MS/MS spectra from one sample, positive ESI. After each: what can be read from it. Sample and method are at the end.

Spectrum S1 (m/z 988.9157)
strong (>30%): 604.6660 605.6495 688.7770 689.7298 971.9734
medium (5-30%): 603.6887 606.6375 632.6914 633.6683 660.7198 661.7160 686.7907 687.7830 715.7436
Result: Tentative composition C63H120NO6+. The selected precursor is its M+2 isotope peak. Retention time: 73.1 min.

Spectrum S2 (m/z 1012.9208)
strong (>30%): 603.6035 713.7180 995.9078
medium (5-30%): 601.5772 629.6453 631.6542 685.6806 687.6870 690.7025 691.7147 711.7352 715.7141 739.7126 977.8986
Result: Ion formula C65H122NO6+; adduct and structure open. Likely class: Glycerolipids. This scan alone may not settle the call. Retention time: 73.2 min.
Annotated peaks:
601.5772 C37H77O5+
690.7025 C50H90+•
691.7147 C50H91+
711.7352 C50H95O+
713.7180 C49H93O2+

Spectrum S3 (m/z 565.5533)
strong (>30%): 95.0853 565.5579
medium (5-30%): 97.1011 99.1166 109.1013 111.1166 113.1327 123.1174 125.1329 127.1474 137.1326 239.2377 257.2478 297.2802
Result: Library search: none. Tentative formulas, best first: C37H73O3+ 0.80. If right, neutral C37H72O3, [M+H]+. Under C37H73O3+: fragment formulas: 297.2802 C19H37O2+, 257.2478 C16H33O2+, 239.2377 C16H31O+, 137.1326 C10H17+, 127.1474 C9H19+, 125.1329 C9H17+, 123.1174 C9H15+, 113.1327 C8H17+, 111.1166 C8H15+, 109.1013 C8H13+, 99.1166 C7H15+, 97.1011 C7H13+, 95.0853 C7H11+. Retention time: 73.1 min.

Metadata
Source: Homo sapiens
Mass spectrometer: LTQ Orbitrap Velos
Preparation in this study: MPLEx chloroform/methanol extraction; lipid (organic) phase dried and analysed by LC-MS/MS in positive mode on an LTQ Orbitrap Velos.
Treatment: MERS-CoV delta4b mutant infection
Method: lipidomics, positive mode
Time: 0 hours
Material: Calu-3 2B4 cells
Data set: Human Calu-3 cell lipidome response to an icMERS coronavirus
Keywords: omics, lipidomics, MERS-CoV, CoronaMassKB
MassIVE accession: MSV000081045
